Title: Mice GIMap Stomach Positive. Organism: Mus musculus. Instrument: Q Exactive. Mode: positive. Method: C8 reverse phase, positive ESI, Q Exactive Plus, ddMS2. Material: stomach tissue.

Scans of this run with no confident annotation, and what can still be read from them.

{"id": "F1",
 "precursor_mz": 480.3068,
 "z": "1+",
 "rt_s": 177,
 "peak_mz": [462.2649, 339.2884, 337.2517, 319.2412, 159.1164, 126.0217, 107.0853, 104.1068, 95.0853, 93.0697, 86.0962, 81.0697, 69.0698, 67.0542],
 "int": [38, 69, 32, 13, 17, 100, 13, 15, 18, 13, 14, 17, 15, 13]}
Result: Ion formula C23H47NO7P+; adduct and structure open. Likely class: Glycerophospholipids.
Assigned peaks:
  67.0542 C5H7+
  69.0698 C5H9+
  81.0697 C6H9+
  86.0962 C5H12N+
  93.0697 C7H9+
  95.0853 C7H11+
  104.1068 C5H14NO+
  107.0853 C8H11+
  159.1164 C12H15+
  339.2884 C21H39O3+ (loss of C2H8NO4P)

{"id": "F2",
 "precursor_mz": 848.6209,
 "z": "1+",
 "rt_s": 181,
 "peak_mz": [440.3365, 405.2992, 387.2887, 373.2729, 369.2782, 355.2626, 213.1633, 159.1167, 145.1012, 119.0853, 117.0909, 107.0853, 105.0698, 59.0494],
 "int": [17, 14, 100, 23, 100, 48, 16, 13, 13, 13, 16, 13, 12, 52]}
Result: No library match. Formula: undetermined. By mass alone: 159.1167 C12H15+, 145.1012 C11H13+, 119.0853 C9H11+, 117.0909 C6H13O2+, 107.0853 C8H11+, 105.0698 C8H9+, 59.0494 C3H7O+.

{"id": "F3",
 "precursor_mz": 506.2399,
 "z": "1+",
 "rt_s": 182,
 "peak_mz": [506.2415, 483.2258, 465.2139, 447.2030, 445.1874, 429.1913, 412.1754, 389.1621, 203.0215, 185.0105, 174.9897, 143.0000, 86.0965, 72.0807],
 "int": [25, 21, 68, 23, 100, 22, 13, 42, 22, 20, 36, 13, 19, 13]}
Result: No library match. Formula: undetermined. By mass alone: 86.0965 C5H12N+, 72.0807 C4H10N+.

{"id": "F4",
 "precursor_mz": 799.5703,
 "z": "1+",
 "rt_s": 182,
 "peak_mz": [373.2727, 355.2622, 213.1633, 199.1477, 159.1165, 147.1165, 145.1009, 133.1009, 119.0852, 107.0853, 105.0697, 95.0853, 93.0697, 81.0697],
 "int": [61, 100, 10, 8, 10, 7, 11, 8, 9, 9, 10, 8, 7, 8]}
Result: Ion formula probably C48H79O9+. Another ion of the same compound would help confirm this.
Assigned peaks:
  81.0697 C6H9+
  93.0697 C7H9+
  95.0853 C7H11+
  105.0697 C8H9+
  107.0853 C8H11+
  119.0852 C9H11+
  133.1009 C10H13+
  145.1009 C11H13+
  147.1165 C11H15+
  159.1165 C12H15+
  199.1477 C15H19+
  213.1633 C16H21+
  355.2622 C24H35O2+
  373.2727 C24H37O3+

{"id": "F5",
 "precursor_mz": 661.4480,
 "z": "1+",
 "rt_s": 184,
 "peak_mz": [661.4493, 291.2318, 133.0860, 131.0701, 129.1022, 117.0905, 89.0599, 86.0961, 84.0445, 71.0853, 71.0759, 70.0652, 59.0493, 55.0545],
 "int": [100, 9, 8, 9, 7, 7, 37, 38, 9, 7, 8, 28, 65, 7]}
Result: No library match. Ranked ion formulas (unconfirmed): C31H61N6O9+ (92% of fragment height). The first would be C31H60N6O9 as [M+H]+. Assuming C31H61N6O9+: fragments: 291.2318 C19H31O2+, 131.0701 C6H11O3+, 129.1022 C6H13N2O+, 117.0905 C6H13O2+, 86.0961 C5H12N+, 84.0445 C4H6NO+, 71.0853 C5H11+, 70.0652 C4H8N+, 59.0493 C3H7O+, 55.0545 C4H7+.

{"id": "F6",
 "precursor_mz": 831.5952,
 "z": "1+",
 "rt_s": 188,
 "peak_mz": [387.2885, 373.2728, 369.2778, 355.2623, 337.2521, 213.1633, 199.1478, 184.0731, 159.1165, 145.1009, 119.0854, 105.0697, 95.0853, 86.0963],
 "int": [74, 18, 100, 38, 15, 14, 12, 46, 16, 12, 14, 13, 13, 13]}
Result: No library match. Formula: undetermined. By mass alone: 159.1165 C12H15+, 145.1009 C11H13+, 119.0854 C9H11+, 105.0697 C8H9+, 95.0853 C7H11+, 86.0963 C5H12N+.

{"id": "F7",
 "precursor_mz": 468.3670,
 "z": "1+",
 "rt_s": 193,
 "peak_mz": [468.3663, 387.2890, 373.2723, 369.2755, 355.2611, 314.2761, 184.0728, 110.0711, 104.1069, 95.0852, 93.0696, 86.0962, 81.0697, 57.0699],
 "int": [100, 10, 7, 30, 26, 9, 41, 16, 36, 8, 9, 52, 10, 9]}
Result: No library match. Formula: undetermined. By mass alone: 110.0711 C5H8N3+, 104.1069 C5H14NO+, 95.0852 C7H11+, 93.0696 C7H9+, 86.0962 C5H12N+, 81.0697 C6H9+, 57.0699 C4H9+.

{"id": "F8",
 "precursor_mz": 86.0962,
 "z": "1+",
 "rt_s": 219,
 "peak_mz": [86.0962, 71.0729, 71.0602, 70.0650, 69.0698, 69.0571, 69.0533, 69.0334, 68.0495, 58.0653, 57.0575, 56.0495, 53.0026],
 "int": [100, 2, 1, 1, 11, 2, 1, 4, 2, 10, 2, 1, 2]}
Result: Likely formula C5H11N ([M+H]+, ion C5H12N+). Likely class: Organonitrogen compounds.
Assigned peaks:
  56.0495 C3H6N+ (loss of C2H6)
  58.0653 C3H8N+ (loss of C2H4)
  69.0698 C5H9+ (loss of NH3)
  70.0650 C4H8N+ (loss of CH4)
  86.0962 C5H12N+ (precursor)
Candidates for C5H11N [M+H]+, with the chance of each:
  pentan-3-imine, CCC(=N)CC, p=0.06
  pentan-2-imine, CCCC(C)=N, p=0.04
  other, p=0.90

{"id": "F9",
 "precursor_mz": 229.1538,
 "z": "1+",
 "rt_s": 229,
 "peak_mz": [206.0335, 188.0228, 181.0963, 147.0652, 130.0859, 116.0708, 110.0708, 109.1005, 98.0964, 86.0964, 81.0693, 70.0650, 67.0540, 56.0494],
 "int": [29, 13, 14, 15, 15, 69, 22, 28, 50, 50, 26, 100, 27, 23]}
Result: Likely formula C11H20N2O3 ([M+H]+, ion C11H21N2O3+). Likely class: Carboxylic acids and derivatives.
Assigned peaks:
  56.0494 C3H6N+ (loss of C8H15NO3)
  67.0540 C5H7+ (loss of C6H14N2O3)
  70.0650 C4H8N+ (loss of C7H13NO3)
  81.0693 C6H9+ (loss of C5H12N2O3)
  86.0964 C5H12N+ (loss of C6H9NO3)
  98.0964 C6H12N+ (loss of C5H9NO3)
  109.1005 C8H13+ (loss of C3H8N2O3)
  116.0708 C5H10NO2+ (loss of C6H11NO)
  130.0859 C6H12NO2+ (loss of C5H9NO)
  181.0963 C9H13N2O2+ (loss of C2H8O)
Candidates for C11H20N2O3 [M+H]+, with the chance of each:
  Leucylproline, CC(C)CC(N)C(=O)N1CCCC1C(=O)O, p=0.21
  other, p=0.79

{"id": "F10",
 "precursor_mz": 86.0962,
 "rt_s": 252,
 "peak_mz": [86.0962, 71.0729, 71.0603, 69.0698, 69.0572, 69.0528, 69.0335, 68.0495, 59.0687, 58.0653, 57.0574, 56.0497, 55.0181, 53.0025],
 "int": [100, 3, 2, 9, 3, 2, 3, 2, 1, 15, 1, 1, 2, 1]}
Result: Likely formula C5H11N ([M+H]+, ion C5H12N+).
Assigned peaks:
  56.0497 C3H6N+ (loss of C2H6)
  58.0653 C3H8N+ (loss of C2H4)
  69.0698 C5H9+ (loss of NH3)
  86.0962 C5H12N+ (precursor)

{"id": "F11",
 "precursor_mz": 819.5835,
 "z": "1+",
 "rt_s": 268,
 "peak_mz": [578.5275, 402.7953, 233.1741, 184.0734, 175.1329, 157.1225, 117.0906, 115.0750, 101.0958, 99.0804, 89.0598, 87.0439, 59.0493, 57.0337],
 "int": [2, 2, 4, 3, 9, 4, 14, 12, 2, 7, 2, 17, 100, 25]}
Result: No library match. Formula: undetermined. By mass alone: 117.0906 C6H13O2+, 115.0750 C6H11O2+, 99.0804 C6H11O+, 87.0439 C4H7O2+, 59.0493 C3H7O+, 57.0337 C3H5O+.

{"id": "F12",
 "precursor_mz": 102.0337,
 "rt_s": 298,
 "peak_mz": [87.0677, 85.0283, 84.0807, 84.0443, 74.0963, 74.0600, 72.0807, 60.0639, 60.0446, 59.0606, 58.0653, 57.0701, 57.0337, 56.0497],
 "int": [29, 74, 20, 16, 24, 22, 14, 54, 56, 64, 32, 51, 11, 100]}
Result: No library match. Formula: undetermined.

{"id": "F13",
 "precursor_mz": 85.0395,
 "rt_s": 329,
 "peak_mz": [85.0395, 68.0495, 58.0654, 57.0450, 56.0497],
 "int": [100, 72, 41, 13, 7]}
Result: Likely formula C3H4N2O ([M+H]+, ion C3H5N2O+).

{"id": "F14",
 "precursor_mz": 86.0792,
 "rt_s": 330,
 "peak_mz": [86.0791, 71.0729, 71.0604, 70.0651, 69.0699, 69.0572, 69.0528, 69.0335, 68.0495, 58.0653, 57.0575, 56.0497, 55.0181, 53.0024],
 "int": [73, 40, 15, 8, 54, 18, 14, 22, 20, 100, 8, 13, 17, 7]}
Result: Likely formula C4H8N2 ([M+H]+, ion C4H9N2+). The selected precursor is its M+1 isotope peak.

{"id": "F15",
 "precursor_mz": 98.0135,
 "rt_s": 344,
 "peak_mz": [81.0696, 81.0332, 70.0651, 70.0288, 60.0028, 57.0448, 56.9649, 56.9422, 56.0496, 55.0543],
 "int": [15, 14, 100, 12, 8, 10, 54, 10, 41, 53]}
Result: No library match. Formula: undetermined.

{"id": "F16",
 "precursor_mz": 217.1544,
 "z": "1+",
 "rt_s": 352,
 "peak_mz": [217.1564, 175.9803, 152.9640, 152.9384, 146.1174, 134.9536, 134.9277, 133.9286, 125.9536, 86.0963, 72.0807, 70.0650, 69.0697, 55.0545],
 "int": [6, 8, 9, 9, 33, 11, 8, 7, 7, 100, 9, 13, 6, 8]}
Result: Likely formula C10H20N2O3 ([M+H]+, ion C10H21N2O3+). A better scan would help confirm this.
Assigned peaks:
  55.0545 C4H7+ (loss of C6H14N2O3)
  69.0697 C5H9+ (loss of C5H12N2O3)
  70.0650 C4H8N+ (loss of C6H13NO3)
  72.0807 C4H10N+ (loss of C6H11NO3)
  86.0963 C5H12N+ (loss of C5H9NO3)
  146.1174 C7H16NO2+ (loss of C3H5NO)
  217.1564 C10H21N2O3+ (precursor)

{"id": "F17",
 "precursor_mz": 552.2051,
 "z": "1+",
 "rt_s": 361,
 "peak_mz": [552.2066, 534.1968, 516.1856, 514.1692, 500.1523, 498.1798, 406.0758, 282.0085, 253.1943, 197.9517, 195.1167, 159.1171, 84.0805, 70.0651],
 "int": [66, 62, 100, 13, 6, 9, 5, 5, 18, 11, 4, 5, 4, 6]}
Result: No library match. Ranked ion formulas (unconfirmed): C26H34NO12+ (88% of fragment height). Assuming C26H34NO12+: fragments: 534.1968 C26H32NO11+, 516.1856 C26H30NO10+, 406.0758 C18H16NO10+, 282.0085 C7H8NO11+, 253.1943 C19H25+, 197.9517 C2NO10+, 195.1167 C15H15+, 159.1171 C12H15+, 84.0805 C5H10N+, 70.0651 C4H8N+. Precursor loses 2 H2O to 516.1856.

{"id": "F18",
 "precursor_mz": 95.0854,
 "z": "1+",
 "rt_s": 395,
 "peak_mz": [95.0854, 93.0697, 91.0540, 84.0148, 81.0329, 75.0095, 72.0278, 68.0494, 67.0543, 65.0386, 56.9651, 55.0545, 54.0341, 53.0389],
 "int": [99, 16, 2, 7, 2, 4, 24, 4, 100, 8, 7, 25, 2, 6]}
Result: Ion formula probably C7H11+.
Assigned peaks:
  53.0389 C4H5+ (loss of C3H6)
  55.0545 C4H7+ (loss of C3H4)
  65.0386 C5H5+ (loss of C2H6)
  67.0543 C5H7+ (loss of C2H4)
  95.0854 C7H11+ (precursor)

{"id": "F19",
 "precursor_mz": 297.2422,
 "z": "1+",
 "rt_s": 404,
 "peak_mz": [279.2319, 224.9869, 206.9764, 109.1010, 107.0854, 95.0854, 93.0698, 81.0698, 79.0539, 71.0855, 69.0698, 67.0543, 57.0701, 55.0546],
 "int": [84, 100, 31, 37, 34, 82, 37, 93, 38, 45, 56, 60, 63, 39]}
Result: Ion formula C18H33O3+; adduct and structure open.
Assigned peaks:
  55.0546 C4H7+
  57.0701 C4H9+
  67.0543 C5H7+
  69.0698 C5H9+
  71.0855 C5H11+
  79.0539 C6H7+
  81.0698 C6H9+
  93.0698 C7H9+
  95.0854 C7H11+
  107.0854 C8H11+ (loss of C10H22O3)
  109.1010 C8H13+ (loss of C10H20O3)
  279.2319 C18H31O2+ (loss of H2O)

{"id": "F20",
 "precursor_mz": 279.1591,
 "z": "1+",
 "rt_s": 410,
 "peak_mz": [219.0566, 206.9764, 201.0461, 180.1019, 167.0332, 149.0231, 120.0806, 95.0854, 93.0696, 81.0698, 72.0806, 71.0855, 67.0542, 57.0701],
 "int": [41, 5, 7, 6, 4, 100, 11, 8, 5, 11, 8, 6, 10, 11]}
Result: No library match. Formula: undetermined. By mass alone: 120.0806 C8H10N+, 95.0854 C7H11+, 81.0698 C6H9+, 72.0806 C4H10N+, 71.0855 C5H11+, 67.0542 C5H7+, 57.0701 C4H9+.

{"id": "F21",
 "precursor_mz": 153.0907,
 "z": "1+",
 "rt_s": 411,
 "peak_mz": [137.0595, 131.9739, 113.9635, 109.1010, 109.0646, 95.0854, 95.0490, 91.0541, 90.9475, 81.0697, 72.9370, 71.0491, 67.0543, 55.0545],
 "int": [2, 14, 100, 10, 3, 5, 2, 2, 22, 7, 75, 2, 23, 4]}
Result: Ion formula probably C9H13O2+. Some main peaks are unassigned, so the spectrum may be mixed.

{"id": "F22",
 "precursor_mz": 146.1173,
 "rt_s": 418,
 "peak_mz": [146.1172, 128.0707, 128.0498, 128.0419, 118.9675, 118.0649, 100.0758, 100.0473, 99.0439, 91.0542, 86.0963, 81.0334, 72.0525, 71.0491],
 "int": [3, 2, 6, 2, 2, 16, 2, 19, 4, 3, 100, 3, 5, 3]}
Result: Ion formula C7H16NO2+; adduct and structure open. Likely class: Carboxylic acids and derivatives. A better scan would help confirm this.
Assigned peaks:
  86.0963 C5H12N+ (loss of C2H4O2)
  146.1172 C7H16NO2+ (precursor)

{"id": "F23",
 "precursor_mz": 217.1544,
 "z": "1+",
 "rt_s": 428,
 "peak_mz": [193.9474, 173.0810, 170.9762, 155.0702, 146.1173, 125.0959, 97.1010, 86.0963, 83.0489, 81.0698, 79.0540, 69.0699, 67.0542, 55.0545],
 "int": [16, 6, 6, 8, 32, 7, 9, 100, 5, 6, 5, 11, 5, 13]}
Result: Ion formula probably C10H21N2O3+. Likely class: Carboxylic acids and derivatives.
Assigned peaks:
  55.0545 C4H7+ (loss of C6H14N2O3)
  67.0542 C5H7+ (loss of C5H14N2O3)
  69.0699 C5H9+ (loss of C5H12N2O3)
  79.0540 C6H7+ (loss of C4H14N2O3)
  81.0698 C6H9+ (loss of C4H12N2O3)
  83.0489 C5H7O+ (loss of C5H14N2O2)
  86.0963 C5H12N+ (loss of C5H9NO3)
  97.1010 C7H13+ (loss of C3H8N2O3)
  125.0959 C8H13O+ (loss of C2H8N2O2)
  146.1173 C7H16NO2+ (loss of C3H5NO)

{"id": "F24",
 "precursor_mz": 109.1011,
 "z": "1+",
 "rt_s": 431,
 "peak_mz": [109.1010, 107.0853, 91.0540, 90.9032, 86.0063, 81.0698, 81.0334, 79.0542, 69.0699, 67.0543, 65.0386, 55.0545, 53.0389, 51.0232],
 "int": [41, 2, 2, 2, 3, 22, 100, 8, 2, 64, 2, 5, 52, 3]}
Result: Ion formula C8H13+; adduct and structure open.
Assigned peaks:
  53.0389 C4H5+ (loss of C4H8)
  55.0545 C4H7+ (loss of C4H6)
  67.0543 C5H7+ (loss of C3H6)
  79.0542 C6H7+ (loss of C2H6)
  81.0698 C6H9+ (loss of C2H4)
  109.1010 C8H13+ (precursor)
